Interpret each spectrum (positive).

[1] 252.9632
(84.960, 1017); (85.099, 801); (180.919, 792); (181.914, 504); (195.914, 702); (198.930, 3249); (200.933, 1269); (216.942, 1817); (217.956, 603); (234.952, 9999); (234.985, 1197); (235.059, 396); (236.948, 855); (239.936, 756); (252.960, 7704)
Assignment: Likely inorganic or metal-containing ion. Elutes at 0.8 min.

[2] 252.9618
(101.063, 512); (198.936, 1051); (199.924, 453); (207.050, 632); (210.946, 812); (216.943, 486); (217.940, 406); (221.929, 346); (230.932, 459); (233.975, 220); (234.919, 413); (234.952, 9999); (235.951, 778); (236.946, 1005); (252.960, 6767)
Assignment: Likely inorganic or metal-containing ion. Elutes at 0.8 min.

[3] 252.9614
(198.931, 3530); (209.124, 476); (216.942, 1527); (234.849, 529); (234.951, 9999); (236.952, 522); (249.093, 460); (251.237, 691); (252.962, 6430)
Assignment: Likely inorganic or metal-containing ion. Elutes at 0.8 min.

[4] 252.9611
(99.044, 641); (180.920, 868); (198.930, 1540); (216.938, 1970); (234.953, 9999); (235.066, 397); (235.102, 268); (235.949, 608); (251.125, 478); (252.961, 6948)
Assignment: Likely inorganic or metal-containing ion. Elutes at 0.9 min.

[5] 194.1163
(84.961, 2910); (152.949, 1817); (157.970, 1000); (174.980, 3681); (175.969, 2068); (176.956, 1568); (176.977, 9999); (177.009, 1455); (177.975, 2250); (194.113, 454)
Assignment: Ion formula probably C11H16NO2+. A better scan would help confirm this. Much of the strong signal is not assigned to this ion. Elutes at 0.9 min.

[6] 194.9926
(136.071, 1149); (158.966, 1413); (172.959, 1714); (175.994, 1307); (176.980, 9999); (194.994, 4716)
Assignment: C6H4NaO6+; most likely C6H4O6 as [M+Na]+. No structure assigned. A better scan would help confirm this. Elutes at 1.0 min.
Structure candidates for C6H4O6 [M+Na]+, most likely first: Tetrahydroxyquinone, O=C1C(O)=C(O)C(=O)C(O)=C1O (7%); 3-hydroxyfuran-2,4-dicarboxylic acid, O=C(O)c1coc(C(=O)O)c1O (in silico) (6%); none of these (87%)

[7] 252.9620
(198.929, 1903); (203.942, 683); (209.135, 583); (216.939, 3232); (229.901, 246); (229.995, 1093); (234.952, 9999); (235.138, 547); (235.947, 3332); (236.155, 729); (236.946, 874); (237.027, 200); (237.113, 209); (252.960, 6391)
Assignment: Likely inorganic or metal-containing ion. Elutes at 1.1 min.

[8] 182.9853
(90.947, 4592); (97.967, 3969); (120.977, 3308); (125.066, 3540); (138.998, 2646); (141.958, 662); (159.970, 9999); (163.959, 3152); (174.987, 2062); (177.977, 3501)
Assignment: Likely inorganic or metal-containing ion. A better scan would help confirm this. Elutes at 1.1 min.

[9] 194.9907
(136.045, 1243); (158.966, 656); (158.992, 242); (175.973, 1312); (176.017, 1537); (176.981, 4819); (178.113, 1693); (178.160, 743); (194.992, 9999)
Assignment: Composition C6H4NaO6+; not identified further. A better scan would help confirm this. Elutes at 1.1 min.
Structure candidates for C6H4O6 [M+Na]+, most likely first: Tetrahydroxyquinone, O=C1C(O)=C(O)C(=O)C(O)=C1O (13%); 3,5-dihydroxy-4-oxo-4H-pyran-2-carboxylic acid, O=C(O)c1occ(O)c(=O)c1O (8%); none of these (79%)

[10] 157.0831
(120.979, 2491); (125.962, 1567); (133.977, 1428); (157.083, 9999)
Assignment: Likely inorganic or metal-containing ion. A better scan would help confirm this. Elutes at 1.1 min.

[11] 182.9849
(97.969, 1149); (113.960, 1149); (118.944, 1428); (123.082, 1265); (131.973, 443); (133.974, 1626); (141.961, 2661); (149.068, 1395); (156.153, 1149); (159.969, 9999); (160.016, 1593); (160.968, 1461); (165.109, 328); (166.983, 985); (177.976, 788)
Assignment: Likely inorganic or metal-containing ion. A better scan would help confirm this. Elutes at 1.1 min.

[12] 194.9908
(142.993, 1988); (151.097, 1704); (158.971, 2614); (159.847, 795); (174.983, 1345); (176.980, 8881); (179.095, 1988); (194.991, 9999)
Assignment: Ion formula probably C6H4NaO6+. A better scan would help confirm this. Elutes at 1.1 min.

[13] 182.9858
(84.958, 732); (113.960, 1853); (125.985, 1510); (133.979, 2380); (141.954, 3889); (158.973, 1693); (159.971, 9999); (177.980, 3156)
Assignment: Likely inorganic or metal-containing ion. Elutes at 1.1 min.

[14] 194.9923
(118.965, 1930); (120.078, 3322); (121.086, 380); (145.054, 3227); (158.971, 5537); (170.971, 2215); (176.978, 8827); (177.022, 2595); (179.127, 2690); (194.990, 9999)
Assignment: Composition C6H4NaO6+; not identified further. A better scan would help confirm this. Elutes at 1.2 min.

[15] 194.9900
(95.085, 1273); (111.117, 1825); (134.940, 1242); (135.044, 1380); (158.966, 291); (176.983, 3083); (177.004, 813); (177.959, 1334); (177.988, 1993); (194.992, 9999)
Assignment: Composition C6H4NaO6+; not identified further. A better scan would help confirm this. Elutes at 1.3 min.

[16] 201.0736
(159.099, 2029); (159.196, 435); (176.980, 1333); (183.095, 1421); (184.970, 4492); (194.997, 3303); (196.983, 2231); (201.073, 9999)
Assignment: Likely inorganic or metal-containing ion. A better scan would help confirm this. Elutes at 1.3 min.

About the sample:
Mass spectrometer: maXis
Method: C18 reverse phase, ESI positive, maXis
Run type: blank
Data set: Shiseido skin samples
